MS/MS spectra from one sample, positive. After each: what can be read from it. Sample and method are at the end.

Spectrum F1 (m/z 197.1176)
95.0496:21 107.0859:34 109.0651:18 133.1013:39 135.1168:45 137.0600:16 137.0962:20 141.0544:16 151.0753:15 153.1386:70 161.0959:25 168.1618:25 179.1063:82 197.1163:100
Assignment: Assigned ions: 179.1063 C11H15O2+, 161.0959 C11H13O+, 135.1168 C10H15+, 133.1013 C10H13+, 107.0859 C8H11+, 95.0496 C6H7O+. [M+H]+ of C11H16O3; probably Loliolide, CC1(C)CC(O)CC2(C)OC(=O)C=C12 or a near isomer. Likely class: Benzofurans. Observed at 0.5 min.
Candidates for C11H16O3 [M+H]+, with the chance of each: 0.40 Loliolide, CC1(C)CC(O)CC2(C)OC(=O)C=C12; 0.60 none of these

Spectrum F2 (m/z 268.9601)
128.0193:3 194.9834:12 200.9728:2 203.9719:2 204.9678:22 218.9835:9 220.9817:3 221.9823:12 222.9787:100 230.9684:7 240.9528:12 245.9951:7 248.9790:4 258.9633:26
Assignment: Reads as inorganic or metal-containing ion. Observed at 0.5 min.

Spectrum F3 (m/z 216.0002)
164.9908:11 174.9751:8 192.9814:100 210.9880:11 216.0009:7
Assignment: Reads as inorganic or metal-containing ion. Observed at 0.5 min.

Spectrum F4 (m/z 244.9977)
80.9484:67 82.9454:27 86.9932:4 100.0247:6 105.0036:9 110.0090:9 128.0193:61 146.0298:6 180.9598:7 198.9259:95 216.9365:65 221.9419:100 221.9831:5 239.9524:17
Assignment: Reads as inorganic or metal-containing ion. Observed at 0.6 min.

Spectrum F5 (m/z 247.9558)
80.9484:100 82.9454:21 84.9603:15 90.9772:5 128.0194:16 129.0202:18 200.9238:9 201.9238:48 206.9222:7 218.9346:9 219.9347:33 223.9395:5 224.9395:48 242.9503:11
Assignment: Reads as inorganic or metal-containing ion. Observed at 0.6 min.

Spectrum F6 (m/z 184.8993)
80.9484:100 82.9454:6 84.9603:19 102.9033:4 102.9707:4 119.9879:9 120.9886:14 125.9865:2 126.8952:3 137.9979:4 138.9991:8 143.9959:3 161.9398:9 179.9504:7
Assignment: Reads as inorganic or metal-containing ion. Observed at 0.6 min.

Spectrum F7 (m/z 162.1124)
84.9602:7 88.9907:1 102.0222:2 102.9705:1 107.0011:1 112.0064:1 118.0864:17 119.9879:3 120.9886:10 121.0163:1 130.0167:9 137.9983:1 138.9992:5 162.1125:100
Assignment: Best ion formula, uncertain: C7H16NO3+. Observed at 0.7 min.

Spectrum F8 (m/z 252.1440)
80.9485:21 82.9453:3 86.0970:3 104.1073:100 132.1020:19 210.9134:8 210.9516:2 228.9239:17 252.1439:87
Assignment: Candidate ion formulas, none certain: C10H22NO6+ (49% of fragment height). Low-mass fragments fit 132.1020 C6H14NO2+, 104.1073 C5H14NO+. Possible markers: 104.1073 (choline). Observed at 0.7 min.

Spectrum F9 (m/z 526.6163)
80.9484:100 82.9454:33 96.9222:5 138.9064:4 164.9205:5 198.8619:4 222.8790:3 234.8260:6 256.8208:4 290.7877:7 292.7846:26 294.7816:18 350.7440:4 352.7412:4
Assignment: Reads as inorganic or metal-containing ion. Observed at 0.7 min.

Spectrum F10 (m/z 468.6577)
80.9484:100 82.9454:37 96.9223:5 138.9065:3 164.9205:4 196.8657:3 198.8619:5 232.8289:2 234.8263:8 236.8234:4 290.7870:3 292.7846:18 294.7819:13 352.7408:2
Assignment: Reads as inorganic or metal-containing ion. Observed at 0.7 min.

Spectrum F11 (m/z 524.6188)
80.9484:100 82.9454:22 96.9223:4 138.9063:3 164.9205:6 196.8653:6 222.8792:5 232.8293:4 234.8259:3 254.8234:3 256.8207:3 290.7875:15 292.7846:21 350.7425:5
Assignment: Reads as inorganic or metal-containing ion. Observed at 0.7 min.

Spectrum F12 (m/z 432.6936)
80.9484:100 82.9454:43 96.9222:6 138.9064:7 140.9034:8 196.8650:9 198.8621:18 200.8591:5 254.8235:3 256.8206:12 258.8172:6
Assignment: Reads as inorganic or metal-containing ion. Observed at 0.7 min.

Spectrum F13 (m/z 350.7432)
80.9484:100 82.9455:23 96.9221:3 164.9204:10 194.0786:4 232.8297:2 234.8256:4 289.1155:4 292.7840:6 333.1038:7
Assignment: Reads as inorganic or metal-containing ion. Observed at 0.8 min.

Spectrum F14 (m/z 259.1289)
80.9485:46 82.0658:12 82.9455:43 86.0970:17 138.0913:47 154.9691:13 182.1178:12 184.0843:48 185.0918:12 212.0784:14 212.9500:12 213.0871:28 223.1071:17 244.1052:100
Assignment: Candidate ion formulas, none certain: C11H19N2O5+ (55% of fragment height). Top candidate: [M+H]+ of C11H18N2O5. Assuming C11H19N2O5+: peaks explained: 213.0871 C9H13N2O4+, 138.0913 C8H12NO+. Neutral losses: C2H6O to 213.0871. Observed at 0.8 min.

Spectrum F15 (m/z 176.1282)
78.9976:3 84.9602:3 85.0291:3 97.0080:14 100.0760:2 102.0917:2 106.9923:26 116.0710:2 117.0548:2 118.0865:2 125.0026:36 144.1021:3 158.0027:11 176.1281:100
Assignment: The ion is C8H18NO3+. A better scan would help confirm this. Observed at 0.9 min.

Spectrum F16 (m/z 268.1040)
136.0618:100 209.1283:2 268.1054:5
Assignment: Likely Adenosine, Nc1ncnc2c1ncn2C1OC(CO)C(O)C1O (C10H13N5O4, [M+H]+). Observed at 1.0 min.
Candidates for C10H13N5O4 [M+H]+, with the chance of each: 0.81 Adenosine, Nc1ncnc2c1ncn2C1OC(CO)C(O)C1O; 0.19 none of these

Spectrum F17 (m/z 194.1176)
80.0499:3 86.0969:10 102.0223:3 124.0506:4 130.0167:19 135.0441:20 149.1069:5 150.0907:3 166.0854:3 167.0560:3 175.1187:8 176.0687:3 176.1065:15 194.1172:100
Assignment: Main product ions: 176.1065 C11H14NO+, 150.0907 C9H12NO+, 135.0441 C8H7O2+, 86.0969 C5H12N+, 80.0499 C5H6N+. Ion C11H16NO2+, likely [M+H]+ of C11H15NO2; structure open. Observed at 1.0 min.

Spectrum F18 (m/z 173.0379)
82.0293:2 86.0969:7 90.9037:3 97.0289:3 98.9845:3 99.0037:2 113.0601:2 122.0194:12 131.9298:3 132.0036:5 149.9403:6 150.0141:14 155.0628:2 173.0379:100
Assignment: Low-mass fragments fit 113.0601 C6H9O2+, 97.0289 C5H5O2+, 82.0293 C4H4NO+. Observed at 1.0 min.

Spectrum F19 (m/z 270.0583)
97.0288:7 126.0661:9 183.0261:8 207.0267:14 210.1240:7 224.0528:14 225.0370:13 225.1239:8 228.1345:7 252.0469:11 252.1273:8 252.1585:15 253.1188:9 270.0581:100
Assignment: Neutral losses: CH3NO to 225.0370, CH2O2 to 224.0528. Low-mass fragments fit 97.0288 C5H5O2+. Observed at 1.0 min.

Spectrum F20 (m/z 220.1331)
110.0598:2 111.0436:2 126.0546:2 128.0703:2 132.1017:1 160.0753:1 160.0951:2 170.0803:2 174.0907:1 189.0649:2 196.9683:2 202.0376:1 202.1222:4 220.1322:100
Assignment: Neutral losses: H2O to 202.1222. Observed at 1.5 min.

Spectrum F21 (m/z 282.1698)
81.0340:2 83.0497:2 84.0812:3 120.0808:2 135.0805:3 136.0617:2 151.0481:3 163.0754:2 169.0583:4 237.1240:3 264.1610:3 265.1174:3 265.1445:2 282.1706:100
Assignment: Assigned ions: 264.1610 C15H22NO3+, 135.0805 C9H11O+, 120.0808 C8H10N+, 84.0812 C5H10N+. The ion is C15H24NO4+. Observed at 1.5 min.

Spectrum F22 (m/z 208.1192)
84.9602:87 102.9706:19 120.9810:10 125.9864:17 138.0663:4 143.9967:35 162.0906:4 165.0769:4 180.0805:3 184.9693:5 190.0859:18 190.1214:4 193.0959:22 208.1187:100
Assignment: Best ion formula, uncertain: C9H14N5O+. The call may need more than this one scan. Observed at 1.8 min.

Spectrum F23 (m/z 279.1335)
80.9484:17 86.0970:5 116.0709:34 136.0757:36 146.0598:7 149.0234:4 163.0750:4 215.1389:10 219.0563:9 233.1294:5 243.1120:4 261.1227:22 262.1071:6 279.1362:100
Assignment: Peaks explained: 262.1071 C14H16NO4+, 146.0598 C9H8NO+, 136.0757 C8H10NO+, 116.0709 C5H10NO2+. Tentatively tyrosyl-proline, NC(Cc1ccc(O)cc1)C(=O)N1CCCC1C(=O)O or a related isomer (C14H18N2O4, [M+H]+). Likely class: Carboxylic acids and derivatives. Observed at 2.1 min.
Candidates for C14H18N2O4 [M+H]+, with the chance of each: 0.22 tyrosyl-proline, NC(Cc1ccc(O)cc1)C(=O)N1CCCC1C(=O)O; 0.78 none of these

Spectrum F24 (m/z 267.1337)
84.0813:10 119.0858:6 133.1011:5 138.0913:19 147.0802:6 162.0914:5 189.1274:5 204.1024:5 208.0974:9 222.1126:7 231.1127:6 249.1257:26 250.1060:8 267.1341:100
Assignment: Fragment formulas: 208.0974 C11H14NO3+, 138.0913 C8H12NO+, 84.0813 C5H10N+. Best ion formula, uncertain: C13H19N2O4+. Observed at 2.1 min.

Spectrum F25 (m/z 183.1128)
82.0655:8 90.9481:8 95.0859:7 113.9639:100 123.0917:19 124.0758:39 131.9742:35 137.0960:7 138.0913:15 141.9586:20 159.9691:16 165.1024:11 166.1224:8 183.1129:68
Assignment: Fragments: 124.0758 C7H10NO+, 123.0917 C7H11N2+. Best ion formula, uncertain: C9H15N2O2+. Observed at 2.1 min.

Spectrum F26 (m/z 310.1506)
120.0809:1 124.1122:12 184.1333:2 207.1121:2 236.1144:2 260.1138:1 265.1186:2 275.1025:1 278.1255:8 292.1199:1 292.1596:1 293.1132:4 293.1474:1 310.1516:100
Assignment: Neutral losses: CH4O to 278.1255. Observed at 2.3 min.

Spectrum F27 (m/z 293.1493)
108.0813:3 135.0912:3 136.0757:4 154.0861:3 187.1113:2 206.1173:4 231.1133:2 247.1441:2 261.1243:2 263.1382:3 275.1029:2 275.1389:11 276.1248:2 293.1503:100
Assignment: Peaks explained: 275.1389 C15H19N2O3+, 136.0757 C8H10NO+. Best ion formula, uncertain: C15H21N2O4+. Observed at 2.3 min.
Candidates for C15H20N2O4 [M+H]+, with the chance of each: 0.19 Epiderstatin, CC1CC(C)C(O)=NC1=CC(=O)CC1CC(=O)N=C(O)C1; 0.09 Bripiodionen, CC(C)C1OC(=C2C(=O)C(CC(N)=O)N=C2O)C=CC1C; 0.03 CC1CC(C)C(O)=C(C(=N)CC2CC(=O)NC(=O)C2)C1=O; 0.69 none of these

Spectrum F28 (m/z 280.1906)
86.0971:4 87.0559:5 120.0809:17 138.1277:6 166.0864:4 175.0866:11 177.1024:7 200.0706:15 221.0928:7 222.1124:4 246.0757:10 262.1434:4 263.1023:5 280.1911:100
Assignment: The ion is C16H26NO3+. Observed at 2.3 min.

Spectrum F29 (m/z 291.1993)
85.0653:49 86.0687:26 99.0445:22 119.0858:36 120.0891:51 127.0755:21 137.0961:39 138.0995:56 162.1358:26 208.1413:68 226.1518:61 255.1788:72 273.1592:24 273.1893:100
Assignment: Neutral losses: H2O to 273.1893, 2 H2O to 255.1788. Low-mass fragments fit 85.0653 C5H9O+. Observed at 2.4 min.

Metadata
Source given for the study: environmental samples
Mass spectrometer: Q Exactive
Study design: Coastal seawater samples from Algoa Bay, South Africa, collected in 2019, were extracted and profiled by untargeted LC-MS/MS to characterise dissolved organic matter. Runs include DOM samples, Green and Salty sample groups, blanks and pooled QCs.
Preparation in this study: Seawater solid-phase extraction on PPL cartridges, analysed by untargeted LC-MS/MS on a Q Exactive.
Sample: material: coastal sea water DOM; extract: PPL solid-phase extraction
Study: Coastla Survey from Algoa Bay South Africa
